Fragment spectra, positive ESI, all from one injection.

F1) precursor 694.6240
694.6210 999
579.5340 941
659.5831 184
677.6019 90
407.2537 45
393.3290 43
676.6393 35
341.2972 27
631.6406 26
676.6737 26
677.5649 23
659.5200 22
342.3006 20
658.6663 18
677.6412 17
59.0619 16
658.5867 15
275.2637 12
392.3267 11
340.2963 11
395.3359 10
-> Reads as inorganic or metal-containing ion. Elutes at 8.4 min.

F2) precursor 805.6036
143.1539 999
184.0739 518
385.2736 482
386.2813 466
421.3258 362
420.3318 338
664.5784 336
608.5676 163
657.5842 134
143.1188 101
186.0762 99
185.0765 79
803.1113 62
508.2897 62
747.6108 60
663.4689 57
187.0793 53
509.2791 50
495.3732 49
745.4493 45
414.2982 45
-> Fragments with one fitting formula: 143.1539 C8H19N2+, 143.1188 C7H15N2O+. Elutes at 7.6 min.

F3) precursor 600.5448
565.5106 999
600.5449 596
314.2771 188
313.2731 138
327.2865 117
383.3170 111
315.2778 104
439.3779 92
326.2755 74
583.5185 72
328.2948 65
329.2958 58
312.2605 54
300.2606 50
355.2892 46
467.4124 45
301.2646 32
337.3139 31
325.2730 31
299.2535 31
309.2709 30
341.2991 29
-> Candidate ion formulas, none certain: C38H70N3O2+ 0.45. Elutes at 7.8 min.

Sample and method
Source: Homo sapiens
Sample: strain: HuH-7_Lok; medium: delipidated serum DMEM; treatment: BSA-oleic acid; dose: 200 uM; method: positive mode QTOF; genotype: empty vector; time: 24 hours; material: cells
Dataset: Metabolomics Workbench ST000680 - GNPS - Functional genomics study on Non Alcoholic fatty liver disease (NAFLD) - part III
